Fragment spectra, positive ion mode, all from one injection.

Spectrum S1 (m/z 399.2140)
- Strong, over 40%: 185.0960 [C13H13O+]
- Medium, 10 to 40%: 186.0993 281.1896 [C20H25O+ (loss of C4H6O4)]
- Weak, up to 10%: 109.1015 [C8H13+] 125.0962 [C8H13O+] 199.1116 [C14H15O+] 97.1016 [C7H13+] 189.1118 187.1126 282.1930 211.1118 83.0852
What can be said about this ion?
Ion C24H31O5+, likely [M+H]+ of C24H30O5; structure open. It comes off at 260 s.
Possible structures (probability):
11% C=C(C)c1ccc2c(c1)C(=O)CC1C(C)(COC(=O)CCC(=O)O)CCCC21C as [M+H]+ (in silico)
10% Abiesadine r, CC(C)(O)c1ccc2c(c1)C(=O)CC1C(C)(COC(=O)CCC(=O)O)CCCC21C as [M+H-H2O]+
3% CC(=O)c1ccc2c(c1)C=CC1C(C)(CCOC(=O)CCC(=O)O)CCCC21C as [M+H]+ (in silico)
76% none of these

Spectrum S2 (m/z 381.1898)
- Strong, over 40%: 149.0233 [C8H5O3+] 115.0756 [C6H11O2+]
- Medium, 10 to 40%: 83.0861 [C6H11+] 168.1382 167.0338 [C8H7O4+] 195.1168 [C15H15+ (loss of C5H14O7)] 81.0705 [C6H9+] 97.0652 [C6H9O+] 381.1938 [C20H29O7+ precursor] 150.0268
- Weak, up to 10%: 95.0861 [C7H11+] 231.1015 [C14H15O3+ (loss of C6H14O4)] 265.1949 114.0916 109.1015 [C8H13+] 157.1011 [C12H13+] 249.1118 [C14H17O4+ (loss of C6H12O3)] 363.1789
Best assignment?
Ion formula probably C20H29O7+. It comes off at 264 s.

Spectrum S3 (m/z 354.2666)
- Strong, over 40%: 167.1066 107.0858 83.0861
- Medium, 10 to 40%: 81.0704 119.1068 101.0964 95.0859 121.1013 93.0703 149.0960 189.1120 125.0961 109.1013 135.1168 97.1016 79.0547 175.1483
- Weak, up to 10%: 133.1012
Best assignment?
By mass alone: 135.1168 C10H15+, 125.0961 C8H13O+, 121.1013 C9H13+, 119.1068 C6H15O2+, 109.1013 C8H13+, 107.0858 C8H11+, 101.0964 C6H13O+, 97.1016 C7H13+, 95.0859 C7H11+, 93.0703 C7H9+, 83.0861 C6H11+, 81.0704 C6H9+, 79.0547 C6H7+. It comes off at 265 s.

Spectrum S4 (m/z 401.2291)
- Strong, over 40%: 89.0602 [C4H9O2+] 124.9999 [C2H6O4P+] 401.2293 [C17H38O8P+ precursor] 187.0753 [C12H11O2+]
- Medium, 10 to 40%: 169.0260 [C4H10O5P+] 275.0887 [C8H20O8P+ (loss of C9H18)] 85.1017 [C6H13+] 133.0860 83.0861 [C6H11+] 98.9846 [H4O4P+] 177.1122 [C8H17O4+]
- Weak, up to 10%: 95.0860 [C7H11+] 175.0968 [C8H15O4+] 231.0626 [C6H16O7P+ (loss of C11H22O)] 283.1698 215.2003 [C13H27O2+ (loss of C4H11O6P)] 188.0783 125.0962 [C8H13O+]
Annotation?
Tentatively CCCCCCCCCOCCOCCOCCOCCOP(=O)(O)O or a related isomer (C17H37O8P, [M+H]+). It comes off at 266 s.
Possible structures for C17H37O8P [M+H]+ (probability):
42% CCCCCCCCCOCCOCCOCCOCCOP(=O)(O)O
58% none of these

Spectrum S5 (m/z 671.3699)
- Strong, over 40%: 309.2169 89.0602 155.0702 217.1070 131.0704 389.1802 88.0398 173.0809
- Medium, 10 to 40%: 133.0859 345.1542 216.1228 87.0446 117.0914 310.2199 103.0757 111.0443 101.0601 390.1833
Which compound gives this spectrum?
By mass alone: 131.0704 C6H11O3+, 117.0914 C6H13O2+, 111.0443 C6H7O2+, 103.0757 C5H11O2+, 101.0601 C5H9O2+, 89.0602 C4H9O2+, 88.0398 C3H6NO2+, 87.0446 C4H7O2+. It comes off at 266 s.

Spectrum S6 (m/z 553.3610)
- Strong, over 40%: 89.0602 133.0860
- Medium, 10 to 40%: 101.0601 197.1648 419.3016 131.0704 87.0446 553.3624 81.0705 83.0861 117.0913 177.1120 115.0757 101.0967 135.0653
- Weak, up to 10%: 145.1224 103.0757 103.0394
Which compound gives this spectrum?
Tentative formulas, best first: C26H54N2O8P+, score 0.47. By mass alone: 145.1224 C8H17O2+, 131.0704 C6H11O3+, 117.0913 C6H13O2+, 115.0757 C6H11O2+, 103.0757 C5H11O2+, 103.0394 C4H7O3+, 101.0967 C6H13O+, 101.0601 C5H9O2+, 89.0602 C4H9O2+, 87.0446 C4H7O2+, 83.0861 C6H11+, 81.0705 C6H9+. It comes off at 267 s.

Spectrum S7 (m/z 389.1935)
- Strong, over 40%: 389.1927 [C20H30NaO6+ precursor] 149.0233 [C8H5O3+]
- Medium, 10 to 40%: 167.0337 [C8H7O4+]
- Weak, up to 10%: 83.0861 [C6H11+] 95.0859 [C7H11+] 373.1849 111.0443 [C6H7O2+] 214.1434 155.0701 [C8H11O3+] 81.0705 [C6H9+] 121.1014 [C9H13+] 125.0960 [C8H13O+] 101.0604 [C5H9O2+] 129.0548 [C6H9O3+] 187.0965 [C9H15O4+] 107.0857 [C8H11+] 93.0702 [C7H9+] 109.1014
Identity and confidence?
Ion formula probably C20H30NaO6+. Another ion of the same compound would help confirm this. It comes off at 269 s.

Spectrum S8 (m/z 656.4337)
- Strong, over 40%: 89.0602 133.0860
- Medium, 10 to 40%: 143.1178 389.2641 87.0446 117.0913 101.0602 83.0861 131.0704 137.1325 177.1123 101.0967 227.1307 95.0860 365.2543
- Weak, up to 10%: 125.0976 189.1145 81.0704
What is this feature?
By mass alone: 137.1325 C10H17+, 131.0704 C6H11O3+, 117.0913 C6H13O2+, 101.0967 C6H13O+, 101.0602 C5H9O2+, 95.0860 C7H11+, 89.0602 C4H9O2+, 87.0446 C4H7O2+, 83.0861 C6H11+, 81.0704 C6H9+. It comes off at 269 s.

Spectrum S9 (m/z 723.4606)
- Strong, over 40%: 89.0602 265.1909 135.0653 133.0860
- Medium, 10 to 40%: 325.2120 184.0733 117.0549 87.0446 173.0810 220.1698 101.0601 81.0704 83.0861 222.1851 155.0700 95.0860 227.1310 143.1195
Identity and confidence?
By mass alone: 117.0549 C5H9O3+, 101.0601 C5H9O2+, 95.0860 C7H11+, 89.0602 C4H9O2+, 87.0446 C4H7O2+, 83.0861 C6H11+, 81.0704 C6H9+. It comes off at 269 s.

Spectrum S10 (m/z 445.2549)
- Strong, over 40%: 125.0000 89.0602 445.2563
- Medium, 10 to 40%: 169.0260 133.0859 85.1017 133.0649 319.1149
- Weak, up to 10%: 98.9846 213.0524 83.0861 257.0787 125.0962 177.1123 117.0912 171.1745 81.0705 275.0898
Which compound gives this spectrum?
Tentative formulas, best first: C24H38NaO6+, score 0.11. By mass alone: 171.1745 C11H23O+, 125.0962 C8H13O+, 117.0912 C6H13O2+, 89.0602 C4H9O2+, 85.1017 C6H13+, 83.0861 C6H11+. It comes off at 270 s.

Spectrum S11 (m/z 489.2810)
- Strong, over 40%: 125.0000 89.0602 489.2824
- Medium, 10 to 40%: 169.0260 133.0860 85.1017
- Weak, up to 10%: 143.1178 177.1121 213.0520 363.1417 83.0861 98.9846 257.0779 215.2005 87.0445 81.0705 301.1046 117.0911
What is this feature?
Tentative formulas, best first: C26H42NaO7+, score 0.16. By mass alone: 89.0602 C4H9O2+, 87.0445 C4H7O2+, 85.1017 C6H13+, 83.0861 C6H11+, 81.0705 C6H9+. It comes off at 273 s.

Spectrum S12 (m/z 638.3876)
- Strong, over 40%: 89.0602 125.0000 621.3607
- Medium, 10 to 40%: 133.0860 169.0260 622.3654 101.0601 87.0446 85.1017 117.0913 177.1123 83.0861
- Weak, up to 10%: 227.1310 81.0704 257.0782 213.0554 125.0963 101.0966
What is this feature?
Tentative formulas, best first: C32H57NNaO10+, score 0.45. Mass differences fit NH3 to 621.3607. By mass alone: 125.0963 C8H13O+, 117.0913 C6H13O2+, 101.0966 C6H13O+, 101.0601 C5H9O2+, 89.0602 C4H9O2+, 87.0446 C4H7O2+, 85.1017 C6H13+, 83.0861 C6H11+, 81.0704 C6H9+. It comes off at 280 s.

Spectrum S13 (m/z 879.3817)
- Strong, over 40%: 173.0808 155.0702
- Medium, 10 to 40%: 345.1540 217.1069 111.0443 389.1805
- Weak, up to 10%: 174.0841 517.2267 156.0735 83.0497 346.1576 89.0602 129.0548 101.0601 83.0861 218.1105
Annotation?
By mass alone: 129.0548 C6H9O3+, 111.0443 C6H7O2+, 89.0602 C4H9O2+, 83.0497 C5H7O+. It comes off at 283 s.

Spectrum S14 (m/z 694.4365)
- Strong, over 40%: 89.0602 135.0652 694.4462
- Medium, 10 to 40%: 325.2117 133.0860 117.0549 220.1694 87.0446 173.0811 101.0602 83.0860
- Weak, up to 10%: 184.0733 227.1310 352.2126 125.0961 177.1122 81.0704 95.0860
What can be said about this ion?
By mass alone: 125.0961 C8H13O+, 117.0549 C5H9O3+, 101.0602 C5H9O2+, 95.0860 C7H11+, 89.0602 C4H9O2+, 87.0446 C4H7O2+, 83.0860 C6H11+, 81.0704 C6H9+. It comes off at 285 s.

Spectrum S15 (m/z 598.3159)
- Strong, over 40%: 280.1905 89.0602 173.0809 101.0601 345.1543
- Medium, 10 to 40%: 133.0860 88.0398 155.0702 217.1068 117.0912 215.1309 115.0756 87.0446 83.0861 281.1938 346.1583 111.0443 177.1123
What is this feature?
By mass alone: 117.0912 C6H13O2+, 115.0756 C6H11O2+, 111.0443 C6H7O2+, 101.0601 C5H9O2+, 89.0602 C4H9O2+, 88.0398 C3H6NO2+, 87.0446 C4H7O2+, 83.0861 C6H11+. It comes off at 285 s.

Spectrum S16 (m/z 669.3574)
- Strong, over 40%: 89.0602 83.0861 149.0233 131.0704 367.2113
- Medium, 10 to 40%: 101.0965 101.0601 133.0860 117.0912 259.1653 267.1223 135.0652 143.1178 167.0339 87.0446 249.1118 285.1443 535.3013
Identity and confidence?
By mass alone: 131.0704 C6H11O3+, 117.0912 C6H13O2+, 101.0965 C6H13O+, 101.0601 C5H9O2+, 89.0602 C4H9O2+, 87.0446 C4H7O2+, 83.0861 C6H11+. It comes off at 292 s.

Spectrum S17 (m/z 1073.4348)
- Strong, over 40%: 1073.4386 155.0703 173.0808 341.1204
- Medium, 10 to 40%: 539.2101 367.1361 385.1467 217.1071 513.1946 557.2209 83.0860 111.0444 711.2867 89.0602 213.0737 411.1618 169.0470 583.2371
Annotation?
By mass alone: 111.0444 C6H7O2+, 89.0602 C4H9O2+, 83.0860 C6H11+. It comes off at 296 s.

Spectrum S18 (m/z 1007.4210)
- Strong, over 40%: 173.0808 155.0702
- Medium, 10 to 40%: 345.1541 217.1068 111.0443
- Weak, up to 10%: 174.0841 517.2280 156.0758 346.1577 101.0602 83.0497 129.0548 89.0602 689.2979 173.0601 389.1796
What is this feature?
By mass alone: 129.0548 C6H9O3+, 111.0443 C6H7O2+, 101.0602 C5H9O2+, 83.0497 C5H7O+. It comes off at 297 s.

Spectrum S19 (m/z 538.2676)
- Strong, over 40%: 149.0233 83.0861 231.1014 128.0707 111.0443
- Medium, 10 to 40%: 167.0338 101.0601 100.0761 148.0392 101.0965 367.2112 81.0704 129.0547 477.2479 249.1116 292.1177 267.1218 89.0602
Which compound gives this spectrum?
By mass alone: 129.0547 C6H9O3+, 128.0707 C6H10NO2+, 111.0443 C6H7O2+, 101.0965 C6H13O+, 101.0601 C5H9O2+, 100.0761 C5H10NO+, 89.0602 C4H9O2+, 83.0861 C6H11+, 81.0704 C6H9+. It comes off at 302 s.

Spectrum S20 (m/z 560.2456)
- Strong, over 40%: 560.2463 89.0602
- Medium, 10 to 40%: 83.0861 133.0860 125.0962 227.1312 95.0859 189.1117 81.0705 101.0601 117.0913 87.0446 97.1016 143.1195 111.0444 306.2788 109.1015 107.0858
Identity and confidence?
Tentative formulas, best first: C22H43NO13P+, score 0.16. By mass alone: 125.0962 C8H13O+, 117.0913 C6H13O2+, 111.0444 C6H7O2+, 109.1015 C8H13+, 107.0858 C8H11+, 101.0601 C5H9O2+, 97.1016 C7H13+, 95.0859 C7H11+, 89.0602 C4H9O2+, 87.0446 C4H7O2+, 83.0861 C6H11+, 81.0705 C6H9+. It comes off at 302 s.

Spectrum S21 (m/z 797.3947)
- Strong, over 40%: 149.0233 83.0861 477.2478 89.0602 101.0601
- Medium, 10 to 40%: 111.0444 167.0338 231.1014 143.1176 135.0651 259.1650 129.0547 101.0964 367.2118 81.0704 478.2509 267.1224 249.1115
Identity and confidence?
By mass alone: 129.0547 C6H9O3+, 111.0444 C6H7O2+, 101.0964 C6H13O+, 101.0601 C5H9O2+, 89.0602 C4H9O2+, 83.0861 C6H11+, 81.0704 C6H9+. It comes off at 304 s.

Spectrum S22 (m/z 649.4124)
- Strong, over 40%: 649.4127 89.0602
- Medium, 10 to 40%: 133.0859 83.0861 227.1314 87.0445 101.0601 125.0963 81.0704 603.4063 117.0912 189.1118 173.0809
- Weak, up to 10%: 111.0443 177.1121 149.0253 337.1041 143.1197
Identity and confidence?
Mass differences fit CH2O2 to 603.4063. By mass alone: 125.0963 C8H13O+, 117.0912 C6H13O2+, 111.0443 C6H7O2+, 101.0601 C5H9O2+, 89.0602 C4H9O2+, 87.0445 C4H7O2+, 83.0861 C6H11+, 81.0704 C6H9+. It comes off at 306 s.

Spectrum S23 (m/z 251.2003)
- Strong, over 40%: 217.1949 95.0859 [C7H11+ (loss of C9H16O2)] 81.0704 [C6H9+ (loss of C10H18O2)] 125.0962 [C8H13O+ (loss of C8H14O)] 97.1016 [C7H13+ (loss of C9H14O2)] 109.1014 [C8H13+ (loss of C8H14O2)] 235.2054 121.1013 [C9H13+ (loss of C7H14O2)] 83.0861 [C6H11+ (loss of C10H16O2)] 135.1168 [C10H15+ (loss of C6H12O2)] 107.0858 [C8H11+ (loss of C8H16O2)] 93.0703 [C7H9+ (loss of C9H18O2)] 133.1011
- Medium, 10 to 40%: 123.1169 [C9H15+ (loss of C7H12O2)] 147.1167 [C11H15+ (loss of C5H12O2)] 251.2004 [C16H27O2+ precursor] 111.1171 [C8H15+ (loss of C8H12O2)] 161.1323 [C12H17+ (loss of C4H10O2)]
What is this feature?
Composition C16H27O2+; not identified further. It comes off at 312 s.

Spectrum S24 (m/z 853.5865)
- Strong, over 40%: 853.5853 [C42H86NaO15+ precursor]
- Weak, up to 10%: 89.0602 [C4H9O2+] 133.0859 87.0446 [C4H7O2+] 83.0860 [C6H11+] 101.0600 [C5H9O2+] 177.1123 [C8H17O4+] 131.0704 [C6H11O3+] 117.0912 [C6H13O2+] 101.0965 [C6H13O+] 149.0236 [C8H5O3+]
What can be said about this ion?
Tentatively CC(O)COC(C)COC(C)COC(C)COC(C)COC(C)COC(C)COC(C)COC(C)COC(C)COC(C)COC(C)COC(C)COC(C)CO (C42H86O15, [M+Na]+). Likely class: Organooxygen compounds. Another ion of the same compound would help confirm this. It comes off at 315 s.

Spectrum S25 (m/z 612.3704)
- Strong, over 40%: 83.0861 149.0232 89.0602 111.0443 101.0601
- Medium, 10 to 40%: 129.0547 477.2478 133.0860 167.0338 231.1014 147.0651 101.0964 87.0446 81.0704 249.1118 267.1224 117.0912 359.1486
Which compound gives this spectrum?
By mass alone: 129.0547 C6H9O3+, 117.0912 C6H13O2+, 111.0443 C6H7O2+, 101.0964 C6H13O+, 101.0601 C5H9O2+, 89.0602 C4H9O2+, 87.0446 C4H7O2+, 83.0861 C6H11+, 81.0704 C6H9+. It comes off at 316 s.

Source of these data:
Listed for the study as a whole: Homo sapiens, environmental samples
MS platform: Orbitrap (Q-Exactive)
Preparation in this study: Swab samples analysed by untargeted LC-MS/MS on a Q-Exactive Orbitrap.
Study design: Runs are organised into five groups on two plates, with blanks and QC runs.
Material: swab
Repository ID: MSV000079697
